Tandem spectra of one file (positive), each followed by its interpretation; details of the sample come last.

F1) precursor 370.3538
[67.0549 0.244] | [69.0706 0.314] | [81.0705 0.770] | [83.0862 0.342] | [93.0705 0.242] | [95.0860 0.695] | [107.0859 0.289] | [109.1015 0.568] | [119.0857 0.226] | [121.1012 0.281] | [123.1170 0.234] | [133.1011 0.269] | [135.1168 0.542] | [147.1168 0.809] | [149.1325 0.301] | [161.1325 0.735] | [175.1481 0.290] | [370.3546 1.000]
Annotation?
Ion formula C27H45+; adduct and structure open. The selected precursor is its M+1 isotope peak. Elutes at 409 s.

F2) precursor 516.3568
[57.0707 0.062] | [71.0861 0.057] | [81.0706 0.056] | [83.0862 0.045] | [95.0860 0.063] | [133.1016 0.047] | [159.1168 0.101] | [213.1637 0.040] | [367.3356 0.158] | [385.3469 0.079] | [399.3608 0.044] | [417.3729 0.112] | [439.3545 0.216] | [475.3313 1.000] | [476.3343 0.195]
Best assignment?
Ion formula probably C30H52ClNNaO2+. Another ion of the same compound would help confirm this. Elutes at 409 s.
Peak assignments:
- m/z 57.0707 C4H9+
- m/z 71.0861 C5H11+
- m/z 81.0706 C6H9+
- m/z 83.0862 C6H11+
- m/z 95.0860 C7H11+
- m/z 133.1016 C10H13+
- m/z 159.1168 C12H15+
- m/z 439.3545 C28H48NaO2+ (loss of C2H4ClN)
- m/z 475.3313 C28H49ClNaO2+ (loss of C2H3N)

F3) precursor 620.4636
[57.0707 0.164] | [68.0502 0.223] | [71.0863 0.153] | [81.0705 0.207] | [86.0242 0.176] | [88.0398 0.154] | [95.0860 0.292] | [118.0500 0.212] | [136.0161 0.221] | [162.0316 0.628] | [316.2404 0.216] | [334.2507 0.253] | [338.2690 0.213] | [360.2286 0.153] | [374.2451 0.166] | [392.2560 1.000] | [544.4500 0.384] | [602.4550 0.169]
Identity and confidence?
Losses from the precursor: H2O to 602.4550. Candidate ion formulas, none certain: C33H67NO7P+, score 0.86. If right, neutral C33H66NO7P, [M+H]+. Under C33H67NO7P+: assigned ions: 602.4550 C33H65NO6P+, 544.4500 C31H63NO4P+, 392.2560 C19H39NO5P+, 374.2451 C19H37NO4P+, 360.2286 C18H35NO4P+, 338.2690 C20H36NO3+, 334.2507 C17H37NO3P+, 162.0316 C5H9NO3P+, 136.0161 C3H7NO3P+, 118.0500 C4H8NO3+, 95.0860 C7H11+, 88.0398 C3H6NO2+, 86.0242 C3H4NO2+, 81.0705 C6H9+, 71.0863 C5H11+, 68.0502 C4H6N+, 57.0707 C4H9+. Elutes at 409 s.

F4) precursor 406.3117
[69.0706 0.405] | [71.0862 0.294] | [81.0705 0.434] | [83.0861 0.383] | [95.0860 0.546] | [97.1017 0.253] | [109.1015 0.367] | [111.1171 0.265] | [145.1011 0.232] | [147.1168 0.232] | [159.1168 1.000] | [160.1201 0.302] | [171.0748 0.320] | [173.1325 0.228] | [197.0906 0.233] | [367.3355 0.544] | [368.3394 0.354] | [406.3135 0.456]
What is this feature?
Small ions: 111.1171 C8H15+, 109.1015 C8H13+, 97.1017 C7H13+, 95.0860 C7H11+, 83.0861 C6H11+, 81.0705 C6H9+, 71.0862 C5H11+, 69.0706 C5H9+. Elutes at 407 s.

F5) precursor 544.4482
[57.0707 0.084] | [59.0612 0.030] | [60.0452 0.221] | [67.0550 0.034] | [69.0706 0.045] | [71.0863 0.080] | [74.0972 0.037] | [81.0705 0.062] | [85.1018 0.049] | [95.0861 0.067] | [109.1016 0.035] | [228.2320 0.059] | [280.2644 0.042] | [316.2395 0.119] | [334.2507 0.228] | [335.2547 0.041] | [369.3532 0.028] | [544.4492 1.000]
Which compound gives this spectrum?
Candidate ion formulas, none certain: C31H63NO4P+, score 0.64; C33H58N3O3+, score 0.08. If right, neutral C31H62NO4P, [M+H]+. Under C31H63NO4P+: fragments: 334.2507 C17H37NO3P+, 280.2644 C18H34NO+, 228.2320 C14H30NO+, 109.1016 C8H13+, 95.0861 C7H11+, 85.1018 C6H13+, 81.0705 C6H9+, 74.0972 C4H12N+, 71.0863 C5H11+, 69.0706 C5H9+, 67.0550 C5H7+, 60.0452 C2H6NO+, 57.0707 C4H9+. Elutes at 406 s.

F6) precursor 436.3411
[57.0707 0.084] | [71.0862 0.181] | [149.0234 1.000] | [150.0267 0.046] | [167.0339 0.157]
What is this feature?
Likely formula C26H42O4 ([M+NH4]+, ion C26H46NO4+). Elutes at 404 s.
Chance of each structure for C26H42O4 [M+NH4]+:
- Dinonyl phthalate, CCCCCCCCCOC(=O)c1ccccc1C(=O)OCCCCCCCCC (0.11)
- Octyl decyl phthalate, CCCCCCCCCCOC(=O)c1ccccc1C(=O)OCCCCCCCC (0.05)
- 1-O-heptyl 2-O-undecyl benzene-1,2-dicarboxylate, CCCCCCCCCCCOC(=O)c1ccccc1C(=O)OCCCCCCC (0.04)
- bis(2-ethylheptyl) benzene-1,2-dicarboxylate, CCCCCC(CC)COC(=O)c1ccccc1C(=O)OCC(CC)CCCCC (0.03)
- other (0.77)
Peak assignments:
- m/z 57.0707 C4H9+
- m/z 71.0862 C5H11+
- m/z 149.0234 C8H5O3+
- m/z 167.0339 C8H7O4+

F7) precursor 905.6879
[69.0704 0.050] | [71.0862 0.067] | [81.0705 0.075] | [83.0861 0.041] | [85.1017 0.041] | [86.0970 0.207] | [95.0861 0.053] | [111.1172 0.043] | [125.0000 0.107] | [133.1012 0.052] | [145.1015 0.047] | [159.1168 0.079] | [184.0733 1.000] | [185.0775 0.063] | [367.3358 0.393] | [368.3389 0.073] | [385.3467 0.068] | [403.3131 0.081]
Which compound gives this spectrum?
Small ions: 95.0861 C7H11+, 86.0970 C5H12N+, 81.0705 C6H9+, 71.0862 C5H11+. Elutes at 407 s.

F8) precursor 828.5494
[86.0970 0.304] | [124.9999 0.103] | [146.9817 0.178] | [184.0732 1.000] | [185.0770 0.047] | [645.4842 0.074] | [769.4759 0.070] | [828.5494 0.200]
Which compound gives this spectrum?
Ion formula probably C46H80NNaO8P+. Likely class: Glycerophospholipids. Elutes at 407 s.
Peak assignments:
- m/z 86.0970 C5H12N+
- m/z 146.9817 C2H5NaO4P+
- m/z 769.4759 C43H71NaO8P+ (loss of C3H9N)
- m/z 828.5494 precursor

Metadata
Source: Homo sapiens
Preparation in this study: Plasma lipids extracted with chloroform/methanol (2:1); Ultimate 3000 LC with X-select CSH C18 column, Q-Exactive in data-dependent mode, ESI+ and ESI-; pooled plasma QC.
Study design: Plasma lipidomics to find lipid biomarkers for non-invasive diagnosis of malignant brain gliomas versus healthy controls. Untargeted LC-MS discovery cohort was analysed, with pooled plasma QC samples run throughout.
This injection: extract: chloroform/methanol (2:1); material: plasma
Data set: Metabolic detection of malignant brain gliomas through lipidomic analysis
